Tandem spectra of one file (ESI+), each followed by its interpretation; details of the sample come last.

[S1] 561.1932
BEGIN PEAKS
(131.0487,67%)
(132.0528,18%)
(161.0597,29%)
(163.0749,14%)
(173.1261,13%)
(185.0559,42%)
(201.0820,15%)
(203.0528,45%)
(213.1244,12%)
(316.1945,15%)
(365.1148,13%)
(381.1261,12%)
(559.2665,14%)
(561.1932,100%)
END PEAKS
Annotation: Best ion formula, uncertain: C26H34NaO12+. This spectrum alone may not be enough to confirm it. Retention 3.1 min.

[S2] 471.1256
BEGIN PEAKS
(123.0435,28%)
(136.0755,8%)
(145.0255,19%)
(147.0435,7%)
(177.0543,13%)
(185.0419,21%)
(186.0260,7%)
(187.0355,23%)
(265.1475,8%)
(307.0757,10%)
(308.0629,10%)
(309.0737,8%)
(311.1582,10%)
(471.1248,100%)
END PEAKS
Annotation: Mass differences fit C6H10O5 to 309.0737. Small ions: 136.0755 C8H10NO+. Commonly read as 136.0755 (tyrosine immonium), though other structures fit. Retention 3.4 min.

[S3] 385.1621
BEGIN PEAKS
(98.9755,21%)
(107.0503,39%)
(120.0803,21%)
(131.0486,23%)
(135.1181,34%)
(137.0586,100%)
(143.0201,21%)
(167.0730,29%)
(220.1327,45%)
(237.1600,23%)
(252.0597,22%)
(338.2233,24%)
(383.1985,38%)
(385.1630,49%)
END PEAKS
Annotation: Small ions: 120.0803 C8H10N+. Commonly read as 120.0803 (phenylalanine immonium), though other structures fit. Retention 3.8 min.

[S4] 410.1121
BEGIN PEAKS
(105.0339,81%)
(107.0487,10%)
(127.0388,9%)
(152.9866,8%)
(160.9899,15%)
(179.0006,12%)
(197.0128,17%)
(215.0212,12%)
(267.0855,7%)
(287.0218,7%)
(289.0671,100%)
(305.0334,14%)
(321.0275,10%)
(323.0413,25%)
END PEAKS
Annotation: Small ions: 127.0388 C6H7O3+. Retention 4.0 min.

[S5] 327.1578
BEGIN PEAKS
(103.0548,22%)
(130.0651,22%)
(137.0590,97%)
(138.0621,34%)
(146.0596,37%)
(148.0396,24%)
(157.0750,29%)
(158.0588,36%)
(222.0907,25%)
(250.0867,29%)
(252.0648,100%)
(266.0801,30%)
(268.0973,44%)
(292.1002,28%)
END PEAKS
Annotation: Small ions: 130.0651 C9H8N+, 103.0548 C8H7+. Commonly read as 130.0651 (indole methylene), though other structures fit. Retention 3.2 min.

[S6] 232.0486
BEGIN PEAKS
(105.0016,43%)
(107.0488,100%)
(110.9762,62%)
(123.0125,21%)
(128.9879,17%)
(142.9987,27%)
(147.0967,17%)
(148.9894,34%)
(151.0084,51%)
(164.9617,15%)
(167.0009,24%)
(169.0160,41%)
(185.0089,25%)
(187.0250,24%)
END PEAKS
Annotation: No confident match or formula. Retention 3.3 min.

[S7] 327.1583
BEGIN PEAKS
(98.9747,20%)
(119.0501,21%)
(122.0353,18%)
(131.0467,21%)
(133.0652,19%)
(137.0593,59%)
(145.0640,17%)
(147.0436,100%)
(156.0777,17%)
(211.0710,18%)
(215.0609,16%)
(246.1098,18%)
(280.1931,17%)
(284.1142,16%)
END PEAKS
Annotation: Likely formula C20H22O4 ([M+H]+, ion C20H23O4+). Retention 3.8 min.

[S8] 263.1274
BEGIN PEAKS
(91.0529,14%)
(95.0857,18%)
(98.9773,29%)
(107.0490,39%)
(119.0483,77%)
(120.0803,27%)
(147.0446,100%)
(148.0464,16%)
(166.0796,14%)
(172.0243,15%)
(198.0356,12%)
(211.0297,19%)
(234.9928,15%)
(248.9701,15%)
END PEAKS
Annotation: Ranked ion formulas (unconfirmed): C15H19O4+, score 0.52. If right, neutral C15H18O4, [M+H]+. Assuming C15H19O4+: fragment formulas: 147.0446 C9H7O2+, 119.0483 C8H7O+, 107.0490 C7H7O+, 95.0857 C7H11+. Retention 3.9 min.

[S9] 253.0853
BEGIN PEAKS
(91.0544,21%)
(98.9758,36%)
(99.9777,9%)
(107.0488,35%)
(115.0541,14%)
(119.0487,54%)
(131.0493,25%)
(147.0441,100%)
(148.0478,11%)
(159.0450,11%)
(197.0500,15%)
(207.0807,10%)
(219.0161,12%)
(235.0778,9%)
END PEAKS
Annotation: Likely formula C16H12O3 ([M+H]+, ion C16H13O3+). Retention 3.8 min.
Assigned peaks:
m/z 91.0544 C7H7+ (C9H6O3 lost)
m/z 107.0488 C7H7O+ (C9H6O2 lost)
m/z 115.0541 C9H7+ (C7H6O3 lost)
m/z 119.0487 C8H7O+ (C8H6O2 lost)
m/z 131.0493 C9H7O+ (C7H6O2 lost)
m/z 147.0441 C9H7O2+ (C7H6O lost)
m/z 207.0807 C15H11O+ (CH2O2 lost)

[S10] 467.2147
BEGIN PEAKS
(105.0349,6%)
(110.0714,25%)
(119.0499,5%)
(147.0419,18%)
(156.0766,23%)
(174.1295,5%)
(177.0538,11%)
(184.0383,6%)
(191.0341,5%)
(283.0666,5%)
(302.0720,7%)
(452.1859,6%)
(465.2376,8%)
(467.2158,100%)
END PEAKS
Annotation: Likely formula C24H32N2O6 ([M+Na]+, ion C24H32N2NaO6+). Another ion of the same compound would help confirm this. Retention 3.8 min.
Assigned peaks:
m/z 119.0499 C8H7O+
m/z 147.0419 C7H8NaO2+
m/z 177.0538 C10H9O3+
m/z 184.0383 C11H6NO2+
m/z 191.0341 C10H7O4+
m/z 467.2158 C24H32N2NaO6+ (precursor)

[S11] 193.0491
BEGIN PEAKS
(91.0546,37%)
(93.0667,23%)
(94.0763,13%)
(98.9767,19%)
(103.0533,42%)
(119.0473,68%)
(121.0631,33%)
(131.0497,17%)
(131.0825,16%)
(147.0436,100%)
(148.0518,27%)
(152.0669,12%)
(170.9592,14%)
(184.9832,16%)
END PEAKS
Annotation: Composition C10H9O4+; not identified further. Some main peaks are unassigned, so the spectrum may be mixed. Retention 3.4 min.

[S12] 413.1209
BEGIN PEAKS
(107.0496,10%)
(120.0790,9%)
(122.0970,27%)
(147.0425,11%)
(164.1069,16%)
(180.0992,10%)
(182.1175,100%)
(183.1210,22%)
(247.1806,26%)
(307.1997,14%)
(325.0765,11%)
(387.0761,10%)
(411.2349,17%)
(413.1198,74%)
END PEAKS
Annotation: Small ions: 164.1069 C10H14NO+, 122.0970 C8H12N+, 107.0496 C7H7O+. Retention 3.7 min.

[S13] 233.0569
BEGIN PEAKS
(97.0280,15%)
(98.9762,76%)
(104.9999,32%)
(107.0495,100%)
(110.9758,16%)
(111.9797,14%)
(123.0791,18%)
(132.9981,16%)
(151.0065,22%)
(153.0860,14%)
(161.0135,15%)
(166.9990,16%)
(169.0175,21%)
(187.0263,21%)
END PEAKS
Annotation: Small ions: 107.0495 C7H7O+. Retention 3.1 min.

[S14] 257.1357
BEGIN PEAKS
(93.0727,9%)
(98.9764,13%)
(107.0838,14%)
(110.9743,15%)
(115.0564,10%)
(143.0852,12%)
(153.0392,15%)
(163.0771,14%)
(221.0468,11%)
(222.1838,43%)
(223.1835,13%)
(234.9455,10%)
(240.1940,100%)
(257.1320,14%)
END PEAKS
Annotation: Small ions: 143.0852 C11H11+. Retention 3.1 min.

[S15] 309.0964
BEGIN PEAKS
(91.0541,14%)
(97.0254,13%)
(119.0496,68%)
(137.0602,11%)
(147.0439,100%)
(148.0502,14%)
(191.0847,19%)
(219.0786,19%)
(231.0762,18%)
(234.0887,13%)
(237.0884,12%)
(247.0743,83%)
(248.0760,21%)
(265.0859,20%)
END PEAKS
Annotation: Composition C15H17O7+; not identified further. Some main peaks are unassigned, so the spectrum may be mixed. Retention 3.5 min.

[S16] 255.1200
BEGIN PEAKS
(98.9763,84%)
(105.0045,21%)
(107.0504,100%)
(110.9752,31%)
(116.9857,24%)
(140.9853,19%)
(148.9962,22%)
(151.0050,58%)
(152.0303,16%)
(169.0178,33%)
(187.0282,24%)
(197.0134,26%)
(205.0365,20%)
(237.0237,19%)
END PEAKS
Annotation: Unassigned. Retention 3.1 min.

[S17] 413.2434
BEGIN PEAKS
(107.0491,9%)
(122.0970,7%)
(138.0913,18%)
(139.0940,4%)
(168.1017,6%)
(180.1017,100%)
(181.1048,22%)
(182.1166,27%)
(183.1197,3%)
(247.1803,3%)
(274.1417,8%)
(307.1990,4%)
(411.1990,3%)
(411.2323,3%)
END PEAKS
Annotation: Small ions: 138.0913 C8H12NO+, 122.0970 C8H12N+, 107.0491 C7H7O+. Retention 3.5 min.

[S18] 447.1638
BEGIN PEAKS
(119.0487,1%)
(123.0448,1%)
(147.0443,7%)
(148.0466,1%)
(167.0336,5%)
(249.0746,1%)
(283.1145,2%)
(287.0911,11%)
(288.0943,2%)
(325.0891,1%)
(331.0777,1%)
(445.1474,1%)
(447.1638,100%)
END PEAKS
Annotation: Best ion formula, uncertain: C23H27O9+. Retention 3.7 min.
Assigned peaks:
m/z 119.0487 C8H7O+
m/z 123.0448 C7H7O2+
m/z 147.0443 C9H7O2+
m/z 167.0336 C8H7O4+
m/z 249.0746 C13H13O5+ (C10H14O4 lost)
m/z 287.0911 C16H15O5+ (C7H12O4 lost)
m/z 447.1638 C23H27O9+ (precursor)

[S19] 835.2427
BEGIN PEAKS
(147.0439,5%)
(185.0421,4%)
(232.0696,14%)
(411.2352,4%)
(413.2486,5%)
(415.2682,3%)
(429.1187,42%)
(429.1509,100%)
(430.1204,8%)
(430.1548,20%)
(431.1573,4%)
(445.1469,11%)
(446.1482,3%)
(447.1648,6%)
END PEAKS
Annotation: Best ion formula, uncertain: C40H44NaO18+. Retention 3.6 min.
Assigned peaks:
m/z 147.0439 C9H7O2+
m/z 185.0421 C6H10NaO5+
m/z 232.0696 C11H13NaO4+•
m/z 413.2486 C29H33O2+
m/z 429.1187 C22H21O9+
m/z 429.1509 C21H26NaO8+
m/z 447.1648 C23H27O9+

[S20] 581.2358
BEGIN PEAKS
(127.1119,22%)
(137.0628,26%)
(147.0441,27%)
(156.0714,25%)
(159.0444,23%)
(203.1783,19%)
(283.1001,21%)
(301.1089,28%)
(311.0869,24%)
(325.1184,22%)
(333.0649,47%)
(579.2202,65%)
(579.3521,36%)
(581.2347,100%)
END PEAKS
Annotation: Small ions: 127.1119 C8H15O+. Retention 3.9 min.

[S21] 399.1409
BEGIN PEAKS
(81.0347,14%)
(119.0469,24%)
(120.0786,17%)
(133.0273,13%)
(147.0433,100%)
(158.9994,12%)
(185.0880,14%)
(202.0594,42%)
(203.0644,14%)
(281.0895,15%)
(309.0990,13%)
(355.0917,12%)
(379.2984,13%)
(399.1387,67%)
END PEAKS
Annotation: Unknown. Retention 3.3 min.

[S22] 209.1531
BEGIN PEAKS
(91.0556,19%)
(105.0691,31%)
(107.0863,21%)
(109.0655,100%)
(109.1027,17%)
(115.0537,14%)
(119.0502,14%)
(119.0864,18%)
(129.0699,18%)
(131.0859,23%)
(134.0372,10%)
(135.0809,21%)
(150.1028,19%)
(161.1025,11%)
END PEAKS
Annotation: Likely formula C13H20O2 ([M+H]+, ion C13H21O2+). Retention 3.5 min.
Assigned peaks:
m/z 105.0691 C8H9+ (C5H12O2 lost)
m/z 107.0863 C8H11+ (C5H10O2 lost)
m/z 109.0655 C7H9O+ (C6H12O lost)
m/z 119.0864 C9H11+ (C4H10O2 lost)
m/z 129.0699 C10H9+ (C3H12O2 lost)
m/z 131.0859 C10H11+ (C3H10O2 lost)
m/z 135.0809 C9H11O+ (C4H10O lost)

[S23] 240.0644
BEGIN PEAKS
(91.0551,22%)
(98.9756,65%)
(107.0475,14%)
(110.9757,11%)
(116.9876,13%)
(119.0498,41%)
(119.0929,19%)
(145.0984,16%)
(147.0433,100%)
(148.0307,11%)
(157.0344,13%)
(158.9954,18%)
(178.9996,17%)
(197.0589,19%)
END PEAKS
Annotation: Mass differences fit HNCO to 197.0589. Retention 3.7 min.

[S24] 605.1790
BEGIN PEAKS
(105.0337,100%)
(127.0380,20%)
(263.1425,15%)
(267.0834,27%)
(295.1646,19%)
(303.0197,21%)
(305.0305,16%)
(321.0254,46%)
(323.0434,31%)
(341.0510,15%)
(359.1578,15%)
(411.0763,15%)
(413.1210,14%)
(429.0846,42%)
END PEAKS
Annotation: Not annotated. Retention 4.0 min.

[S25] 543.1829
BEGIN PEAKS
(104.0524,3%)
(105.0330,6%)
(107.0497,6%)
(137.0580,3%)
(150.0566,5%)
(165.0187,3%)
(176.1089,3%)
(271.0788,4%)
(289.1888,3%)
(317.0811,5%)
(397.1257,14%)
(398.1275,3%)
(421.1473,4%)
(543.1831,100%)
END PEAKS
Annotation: Mass differences fit C6H10O4 to 397.1257. Small ions: 107.0497 C7H7O+. Retention 4.1 min.

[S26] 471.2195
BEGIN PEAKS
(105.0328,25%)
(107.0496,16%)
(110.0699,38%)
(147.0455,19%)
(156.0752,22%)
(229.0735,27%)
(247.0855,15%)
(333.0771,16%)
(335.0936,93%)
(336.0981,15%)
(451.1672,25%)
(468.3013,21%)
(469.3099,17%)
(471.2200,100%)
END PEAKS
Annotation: Best ion formula, uncertain: C21H36NaO10+. Retention 4.0 min.

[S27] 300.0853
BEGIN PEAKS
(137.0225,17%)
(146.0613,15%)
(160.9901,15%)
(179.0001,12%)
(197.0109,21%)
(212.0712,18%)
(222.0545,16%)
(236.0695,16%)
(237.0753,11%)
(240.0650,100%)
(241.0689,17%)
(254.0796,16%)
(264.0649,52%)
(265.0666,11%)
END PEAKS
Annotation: Mass differences fit 2 H2O to 264.0649, CH2O2 to 254.0796, C2H4O2 to 240.0650, CH2O2 + H2O to 236.0695. Retention 3.2 min.

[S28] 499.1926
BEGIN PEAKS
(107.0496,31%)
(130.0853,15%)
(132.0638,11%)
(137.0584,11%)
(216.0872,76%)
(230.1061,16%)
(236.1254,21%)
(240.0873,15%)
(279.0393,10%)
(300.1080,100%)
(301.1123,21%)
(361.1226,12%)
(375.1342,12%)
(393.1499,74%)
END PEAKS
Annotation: Small ions: 107.0496 C7H7O+. Retention 3.3 min.

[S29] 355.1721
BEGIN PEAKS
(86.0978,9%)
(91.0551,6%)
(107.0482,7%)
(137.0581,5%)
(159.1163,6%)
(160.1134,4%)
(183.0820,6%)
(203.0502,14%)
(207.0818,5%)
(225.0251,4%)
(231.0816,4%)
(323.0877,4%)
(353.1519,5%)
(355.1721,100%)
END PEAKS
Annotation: Small ions: 159.1163 C12H15+. Retention 3.5 min.

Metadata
Sample origin: Mus musculus
Mass spectrometer: maXis
This injection: method: C18 reverse phase, positive ESI LC-MS/MS; treatment: 2FL in drinking water; treatment stage: Treatment; material: feces; time: day of treatment: d7
Accession: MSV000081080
